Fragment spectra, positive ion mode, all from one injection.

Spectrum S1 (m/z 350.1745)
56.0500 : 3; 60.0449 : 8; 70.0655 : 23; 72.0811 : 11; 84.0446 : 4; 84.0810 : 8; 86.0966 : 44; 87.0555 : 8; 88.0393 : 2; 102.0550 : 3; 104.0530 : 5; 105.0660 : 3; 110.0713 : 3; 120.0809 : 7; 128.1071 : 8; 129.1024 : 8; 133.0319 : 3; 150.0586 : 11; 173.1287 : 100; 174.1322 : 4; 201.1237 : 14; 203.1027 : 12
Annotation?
Assigned ions: 201.1237 C9H17N2O3+, 173.1287 C8H17N2O2+, 86.0966 C5H12N+, 70.0655 C4H8N+. Ion C14H28N3O5S+, likely [M+H]+ of C14H27N3O5S; structure open. Class: Carboxylic acids and derivatives. (p = 1.00). tR 1.9 min.
Candidates for C14H27N3O5S [M+H]+, with the chance of each: Ser-Ile-Met, CCC(C)C(NC(=O)C(N)CO)C(=O)NC(CCSC)C(=O)O, p=0.30; Ser-Leu-Met, CSCCC(NC(=O)C(CC(C)C)NC(=O)C(N)CO)C(=O)O, p=0.16; none of these, p=0.54

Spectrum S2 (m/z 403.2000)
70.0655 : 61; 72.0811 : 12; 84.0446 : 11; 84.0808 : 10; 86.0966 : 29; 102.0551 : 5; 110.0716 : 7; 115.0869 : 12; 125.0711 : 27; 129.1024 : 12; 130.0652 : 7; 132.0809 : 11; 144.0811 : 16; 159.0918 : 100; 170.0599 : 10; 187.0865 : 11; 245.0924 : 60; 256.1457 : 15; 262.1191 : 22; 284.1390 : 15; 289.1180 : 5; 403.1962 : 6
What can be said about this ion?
Main product ions: 159.0918 C10H11N2+, 70.0655 C4H8N+. Tentatively CC(O)C(NC(=O)C(Cc1c[nH]c2ccccc12)NC(=O)C1CCCN1)C(=O)O or a related isomer (C20H26N4O5, [M+H]+). Class: Carboxylic acids and derivatives. (p = 0.68). tR 1.9 min.
Candidates for C20H26N4O5 [M+H]+, with the chance of each: CC(O)C(NC(=O)C(Cc1c[nH]c2ccccc12)NC(=O)C1CCCN1)C(=O)O, p=0.68; none of these, p=0.32

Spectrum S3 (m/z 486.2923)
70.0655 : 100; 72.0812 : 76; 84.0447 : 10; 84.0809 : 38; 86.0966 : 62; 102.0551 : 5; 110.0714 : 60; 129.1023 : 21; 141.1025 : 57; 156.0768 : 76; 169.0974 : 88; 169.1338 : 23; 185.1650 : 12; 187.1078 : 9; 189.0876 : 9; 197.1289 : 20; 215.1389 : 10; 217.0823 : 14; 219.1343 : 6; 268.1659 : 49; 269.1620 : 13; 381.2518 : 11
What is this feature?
Fragments: 169.0974 C8H13N2O2+, 70.0655 C4H8N+. Best ion formula, uncertain: C22H40N5O7+. (p = 0.69). tR 2.0 min.

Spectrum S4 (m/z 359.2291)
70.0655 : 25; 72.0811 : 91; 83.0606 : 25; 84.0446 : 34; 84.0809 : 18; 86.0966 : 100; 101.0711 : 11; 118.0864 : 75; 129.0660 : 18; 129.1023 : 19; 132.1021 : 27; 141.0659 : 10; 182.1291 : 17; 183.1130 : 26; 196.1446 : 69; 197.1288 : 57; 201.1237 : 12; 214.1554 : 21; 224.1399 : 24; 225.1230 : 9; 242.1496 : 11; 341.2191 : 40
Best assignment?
Peaks explained: 118.0864 C5H12NO2+, 86.0966 C5H12N+, 72.0811 C4H10N+. Tentatively Gln-Val-Leu, CC(C)CC(NC(=O)C(NC(=O)C(N)CCC(N)=O)C(C)C)C(=O)O or a related isomer (C16H30N4O5, [M+H]+). (p = 0.51). tR 2.0 min.
Candidates for C16H30N4O5 [M+H]+, with the chance of each: Gln-Val-Leu, CC(C)CC(NC(=O)C(NC(=O)C(N)CCC(N)=O)C(C)C)C(=O)O, p=0.33; Gln-Val-Ile, CCC(C)C(NC(=O)C(NC(=O)C(N)CCC(N)=O)C(C)C)C(=O)O, p=0.12; none of these, p=0.55

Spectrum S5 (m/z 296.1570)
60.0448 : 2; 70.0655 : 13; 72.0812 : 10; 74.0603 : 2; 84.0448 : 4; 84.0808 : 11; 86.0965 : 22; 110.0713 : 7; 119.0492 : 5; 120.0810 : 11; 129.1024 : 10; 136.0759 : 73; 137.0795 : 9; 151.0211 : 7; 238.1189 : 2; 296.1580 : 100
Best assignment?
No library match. No confident formula. Fragments with one fitting formula: 110.0713 C5H8N3+, 86.0965 C5H12N+, 84.0808 C5H10N+, 72.0812 C4H10N+, 70.0655 C4H8N+. Possible markers: 86.0965 (leucine or isoleucine immonium), 84.0808 (lysine or pipecolate immonium), 70.0655 (proline immonium). tR 2.0 min.

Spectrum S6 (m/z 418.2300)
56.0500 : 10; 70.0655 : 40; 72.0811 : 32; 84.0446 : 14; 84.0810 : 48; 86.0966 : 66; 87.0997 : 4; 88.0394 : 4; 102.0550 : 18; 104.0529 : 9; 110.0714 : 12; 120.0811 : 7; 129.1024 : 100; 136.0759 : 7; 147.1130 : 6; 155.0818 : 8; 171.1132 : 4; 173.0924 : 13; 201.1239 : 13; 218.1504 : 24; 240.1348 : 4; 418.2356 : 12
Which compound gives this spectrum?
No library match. Candidate ion formulas, none certain: C17H32N5O7+, score 0.30. Fragments with one fitting formula: 102.0550 C4H8NO2+, 86.0966 C5H12N+, 84.0810 C5H10N+, 72.0811 C4H10N+, 70.0655 C4H8N+. Possible markers: 86.0966 (leucine or isoleucine immonium), 84.0810 (lysine or pipecolate immonium), 70.0655 (proline immonium). tR 2.0 min.

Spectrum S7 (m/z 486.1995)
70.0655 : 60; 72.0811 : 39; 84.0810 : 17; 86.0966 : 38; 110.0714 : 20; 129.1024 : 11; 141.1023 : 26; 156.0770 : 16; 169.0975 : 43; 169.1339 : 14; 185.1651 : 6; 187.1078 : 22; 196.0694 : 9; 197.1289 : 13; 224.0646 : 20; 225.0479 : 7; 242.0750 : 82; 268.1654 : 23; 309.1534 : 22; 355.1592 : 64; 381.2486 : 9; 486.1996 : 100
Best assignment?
Ion C18H33N5NaO7S+, likely [M+Na]+ of C18H33N5O7S; structure open. This ion alone may not settle the call. (p = 0.78). tR 2.0 min.

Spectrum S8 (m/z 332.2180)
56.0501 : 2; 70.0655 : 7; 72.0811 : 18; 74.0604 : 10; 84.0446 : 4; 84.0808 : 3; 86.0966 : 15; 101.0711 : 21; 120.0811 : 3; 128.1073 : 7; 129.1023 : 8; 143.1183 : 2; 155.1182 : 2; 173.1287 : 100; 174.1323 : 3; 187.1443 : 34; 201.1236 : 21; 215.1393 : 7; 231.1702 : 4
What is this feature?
Assigned ions: 201.1236 C9H17N2O3+, 187.1443 C9H19N2O2+, 173.1287 C8H17N2O2+, 101.0711 C4H9N2O+, 86.0966 C5H12N+, 72.0811 C4H10N+. Ion C15H30N3O5+, likely [M+H]+ of C15H29N3O5; structure open. (p = 0.99). tR 2.0 min.
Candidates for C15H29N3O5 [M+H]+, with the chance of each: Thr-Val-Leu, CC(C)CC(NC(=O)C(NC(=O)C(N)C(C)O)C(C)C)C(=O)O, p=0.20; Thr-Val-Ile, CCC(C)C(NC(=O)C(NC(=O)C(N)C(C)O)C(C)C)C(=O)O, p=0.14; none of these, p=0.66

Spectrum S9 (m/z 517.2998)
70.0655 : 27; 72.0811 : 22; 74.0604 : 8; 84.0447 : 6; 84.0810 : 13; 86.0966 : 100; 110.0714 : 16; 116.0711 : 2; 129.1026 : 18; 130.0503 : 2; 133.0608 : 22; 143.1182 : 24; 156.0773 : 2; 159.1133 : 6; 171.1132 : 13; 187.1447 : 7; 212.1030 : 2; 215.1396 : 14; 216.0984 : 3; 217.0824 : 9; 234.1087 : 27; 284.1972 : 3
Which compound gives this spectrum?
Fragment formulas: 234.1087 C8H16N3O5+, 143.1182 C7H15N2O+, 86.0966 C5H12N+, 70.0655 C4H8N+. Best ion formula, uncertain: C22H41N6O8+. (p = 0.73). tR 2.0 min.

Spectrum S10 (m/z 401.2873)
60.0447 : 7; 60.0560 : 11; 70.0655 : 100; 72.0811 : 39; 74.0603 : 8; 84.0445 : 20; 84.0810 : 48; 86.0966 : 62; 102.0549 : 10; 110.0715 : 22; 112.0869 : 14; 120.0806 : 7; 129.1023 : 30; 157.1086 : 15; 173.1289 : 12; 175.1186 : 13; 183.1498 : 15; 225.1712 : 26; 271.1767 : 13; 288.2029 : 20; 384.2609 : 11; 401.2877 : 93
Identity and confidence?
Fragments: 86.0966 C5H12N+, 84.0810 C5H10N+, 70.0655 C4H8N+. Ion C18H37N6O4+, likely [M+H]+ of C18H36N6O4; structure open. Class: Polypeptides. (p = 0.96). tR 2.0 min.
Candidates for C18H36N6O4 [M+H]+, with the chance of each: Arg-Ile-Ile, CCC(C)C(NC(=O)C(NC(=O)C(N)CCCN=C(N)N)C(C)CC)C(=O)O, p=0.08; Arg-Ile-Leu, CCC(C)C(NC(=O)C(N)CCCN=C(N)N)C(=O)NC(CC(C)C)C(=O)O, p=0.04; Arg-Leu-Ile, CCC(C)C(NC(=O)C(CC(C)C)NC(=O)C(N)CCCN=C(N)N)C(=O)O, p=0.04; none of these, p=0.84

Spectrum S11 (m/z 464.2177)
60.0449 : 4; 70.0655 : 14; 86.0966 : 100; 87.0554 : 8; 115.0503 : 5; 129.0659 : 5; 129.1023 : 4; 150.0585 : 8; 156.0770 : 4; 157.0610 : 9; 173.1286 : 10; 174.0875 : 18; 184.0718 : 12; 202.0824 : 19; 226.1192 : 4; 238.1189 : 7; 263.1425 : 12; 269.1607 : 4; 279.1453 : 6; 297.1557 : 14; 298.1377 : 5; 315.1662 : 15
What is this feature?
Fragments: 202.0824 C7H12N3O4+, 174.0875 C6H12N3O3+, 86.0966 C5H12N+. Ion C18H34N5O7S+, likely [M+H]+ of C18H33N5O7S; structure open. (p = 0.85). tR 2.1 min.
Candidates for C18H33N5O7S [M+H]+, with the chance of each: CCC(C)C(NC(=O)C(CO)NC(=O)C(N)CC(N)=O)C(=O)NC(CCSC)C(=O)O (in silico), p=0.10; CSCCC(NC(=O)C(CC(C)C)NC(=O)C(CO)NC(=O)C(N)CC(N)=O)C(=O)O (in silico), p=0.06; none of these, p=0.84

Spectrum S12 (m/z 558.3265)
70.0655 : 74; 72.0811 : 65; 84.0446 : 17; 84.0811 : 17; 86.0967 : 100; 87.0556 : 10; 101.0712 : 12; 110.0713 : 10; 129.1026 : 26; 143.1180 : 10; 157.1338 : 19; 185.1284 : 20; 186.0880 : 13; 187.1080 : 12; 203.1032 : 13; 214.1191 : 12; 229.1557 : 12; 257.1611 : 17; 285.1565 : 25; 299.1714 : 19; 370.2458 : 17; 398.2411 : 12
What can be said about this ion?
Best ion formula, uncertain: C24H44N7O8+. The call may need more than this one scan. (p = 0.62). tR 2.1 min.

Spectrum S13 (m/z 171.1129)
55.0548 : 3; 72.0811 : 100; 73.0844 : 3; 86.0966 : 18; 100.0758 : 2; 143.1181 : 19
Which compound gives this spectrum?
Ion formula C8H15N2O2+; adduct and structure open. A better scan would help confirm this. (p = 0.98). tR 2.1 min.

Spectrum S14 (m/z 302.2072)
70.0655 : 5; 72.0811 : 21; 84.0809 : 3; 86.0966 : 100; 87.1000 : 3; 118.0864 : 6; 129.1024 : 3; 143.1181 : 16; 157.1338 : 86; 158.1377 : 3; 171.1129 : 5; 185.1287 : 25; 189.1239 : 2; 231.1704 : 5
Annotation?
Assigned ions: 185.1287 C9H17N2O2+, 157.1338 C8H17N2O+, 143.1181 C7H15N2O+, 118.0864 C5H12NO2+, 86.0966 C5H12N+, 72.0811 C4H10N+. Tentatively Ala-Ile-Val, CCC(C)C(NC(=O)C(C)N)C(=O)NC(C(=O)O)C(C)C or a related isomer (C14H27N3O4, [M+H]+). (p = 0.58). tR 2.1 min.
Candidates for C14H27N3O4 [M+H]+, with the chance of each: Ala-Ile-Val, CCC(C)C(NC(=O)C(C)N)C(=O)NC(C(=O)O)C(C)C, p=0.58; Ala-Leu-Val, CC(C)CC(NC(=O)C(C)N)C(=O)NC(C(=O)O)C(C)C, p=0.06; none of these, p=0.36

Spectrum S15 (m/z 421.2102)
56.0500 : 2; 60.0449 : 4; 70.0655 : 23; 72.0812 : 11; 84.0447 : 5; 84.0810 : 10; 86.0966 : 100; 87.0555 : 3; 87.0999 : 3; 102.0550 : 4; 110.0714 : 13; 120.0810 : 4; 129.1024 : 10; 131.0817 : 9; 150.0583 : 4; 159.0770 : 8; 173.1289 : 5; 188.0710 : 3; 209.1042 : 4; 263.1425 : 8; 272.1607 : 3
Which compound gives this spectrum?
Fragment formulas: 110.0714 C5H8N3+, 86.0966 C5H12N+, 70.0655 C4H8N+. Best ion formula, uncertain: C17H33N4O6S+. (p = 0.55). tR 2.1 min.

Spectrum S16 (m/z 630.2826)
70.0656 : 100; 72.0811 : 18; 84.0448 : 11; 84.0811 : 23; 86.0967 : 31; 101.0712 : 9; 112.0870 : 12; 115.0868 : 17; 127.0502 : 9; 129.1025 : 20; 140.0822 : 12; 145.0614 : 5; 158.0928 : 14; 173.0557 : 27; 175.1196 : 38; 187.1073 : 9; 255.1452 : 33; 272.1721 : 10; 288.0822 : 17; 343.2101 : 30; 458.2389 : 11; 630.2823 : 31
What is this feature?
Fragment formulas: 343.2101 C14H27N6O4+, 175.1196 C6H15N4O2+, 173.0557 C6H9N2O4+, 86.0967 C5H12N+, 84.0811 C5H10N+, 70.0656 C4H8N+. Ion C24H40N9O11+, likely [M+H]+ of C24H39N9O11; structure open. (p = 0.81). tR 2.1 min.

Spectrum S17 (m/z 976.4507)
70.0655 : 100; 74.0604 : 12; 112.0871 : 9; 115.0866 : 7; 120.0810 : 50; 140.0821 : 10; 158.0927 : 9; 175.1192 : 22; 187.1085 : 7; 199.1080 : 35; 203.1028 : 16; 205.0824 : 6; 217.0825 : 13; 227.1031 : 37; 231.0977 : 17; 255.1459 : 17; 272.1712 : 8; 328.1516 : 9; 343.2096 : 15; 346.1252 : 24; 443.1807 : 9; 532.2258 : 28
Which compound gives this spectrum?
Tentatively CC(N)C(=O)NCC(=O)NC(Cc1ccccc1)C(=O)NC(C)C(=O)NCC(=O)NC(CC(=O)O)C(=O)NC(CC(=O)O)C(=O)NC(C)C(=O)N1CCCC1C(=O)NC(CCCN=C(N)N)C(=O)O or a related isomer (C41H61N13O15, [M+H]+). A better scan would help confirm this. (p = 0.50). tR 2.1 min.
Candidates for C41H61N13O15 [M+H]+, with the chance of each: CC(N)C(=O)NCC(=O)NC(Cc1ccccc1)C(=O)NC(C)C(=O)NCC(=O)NC(CC(=O)O)C(=O)NC(CC(=O)O)C(=O)NC(C)C(=O)N1CCCC1C(=O)NC(CCCN=C(N)N)C(=O)O, p=0.21; none of these, p=0.79

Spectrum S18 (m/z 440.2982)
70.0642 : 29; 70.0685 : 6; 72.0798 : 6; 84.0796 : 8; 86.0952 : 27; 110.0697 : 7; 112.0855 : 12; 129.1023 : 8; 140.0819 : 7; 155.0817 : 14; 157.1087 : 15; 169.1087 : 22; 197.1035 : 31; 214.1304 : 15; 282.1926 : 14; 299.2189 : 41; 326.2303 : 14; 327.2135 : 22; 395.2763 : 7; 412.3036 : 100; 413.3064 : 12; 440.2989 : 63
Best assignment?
Best ion formula, uncertain: C20H38N7O4+. This ion alone may not settle the call. (p = 0.57). tR 2.1 min.

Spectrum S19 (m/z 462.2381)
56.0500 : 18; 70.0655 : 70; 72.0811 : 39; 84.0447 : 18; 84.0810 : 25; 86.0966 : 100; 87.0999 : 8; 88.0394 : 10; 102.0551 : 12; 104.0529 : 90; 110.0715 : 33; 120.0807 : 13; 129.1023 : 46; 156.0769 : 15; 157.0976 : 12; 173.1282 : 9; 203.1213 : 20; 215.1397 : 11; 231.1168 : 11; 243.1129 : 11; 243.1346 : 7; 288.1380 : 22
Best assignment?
Peaks explained: 104.0529 C4H10NS+, 86.0966 C5H12N+, 72.0811 C4H10N+, 70.0655 C4H8N+. Best ion formula, uncertain: C19H36N5O6S+. (p = 0.53). tR 2.2 min.

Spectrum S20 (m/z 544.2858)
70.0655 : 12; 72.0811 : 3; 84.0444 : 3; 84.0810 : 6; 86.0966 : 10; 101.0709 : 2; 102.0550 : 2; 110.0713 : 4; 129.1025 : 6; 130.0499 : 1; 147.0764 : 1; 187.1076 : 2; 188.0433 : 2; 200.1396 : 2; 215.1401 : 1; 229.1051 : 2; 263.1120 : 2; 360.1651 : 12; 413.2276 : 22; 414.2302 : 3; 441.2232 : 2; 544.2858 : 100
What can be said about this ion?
Ion C24H39N7NaO6+, likely [M+Na]+ of C24H39N7O6; structure open. Class: Polypeptides. This ion alone may not settle the call. (p = 0.86). tR 2.2 min.

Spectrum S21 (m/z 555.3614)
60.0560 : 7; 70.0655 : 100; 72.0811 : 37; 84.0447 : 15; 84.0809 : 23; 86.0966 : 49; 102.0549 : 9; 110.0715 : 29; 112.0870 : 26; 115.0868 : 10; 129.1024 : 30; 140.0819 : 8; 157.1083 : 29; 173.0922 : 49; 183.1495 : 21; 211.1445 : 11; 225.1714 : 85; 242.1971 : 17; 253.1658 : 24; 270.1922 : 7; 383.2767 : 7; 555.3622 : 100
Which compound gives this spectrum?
Fragments: 225.1714 C11H21N4O+, 70.0655 C4H8N+. Ion C25H47N8O6+, likely [M+H]+ of C25H46N8O6; structure open. (p = 0.79). tR 2.2 min.

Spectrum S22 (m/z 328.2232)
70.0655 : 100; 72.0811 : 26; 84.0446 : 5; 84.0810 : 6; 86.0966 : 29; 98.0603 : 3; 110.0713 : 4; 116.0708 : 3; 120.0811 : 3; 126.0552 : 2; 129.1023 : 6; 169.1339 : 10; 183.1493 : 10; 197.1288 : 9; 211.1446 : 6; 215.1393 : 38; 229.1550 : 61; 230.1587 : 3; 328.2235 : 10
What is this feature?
Assigned ions: 229.1550 C11H21N2O3+, 215.1393 C10H19N2O3+, 86.0966 C5H12N+, 70.0655 C4H8N+. Tentatively Diprotin B, CC(C)CC(NC(=O)C1CCCN1C(=O)C(N)C(C)C)C(=O)O or a related isomer (C16H29N3O4, [M+H]+). Class: Carboxylic acids and derivatives. (p = 0.52). tR 2.2 min.
Candidates for C16H29N3O4 [M+H]+, with the chance of each: Diprotin B, CC(C)CC(NC(=O)C1CCCN1C(=O)C(N)C(C)C)C(=O)O, p=0.30; CCC(C)C(NC(=O)C1CCCN1C(=O)C(N)C(C)C)C(=O)O, p=0.11; none of these, p=0.59

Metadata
Organism or sample type: Mus musculus
MS platform: Q Exactive
Run details: method: reverse phase C18, positive ESI, Q Exactive; material: stomach; extract: methanol-water (1:1)
Dataset: ABX 3D Mouse Plates 1-16
Tags: 3DMouse
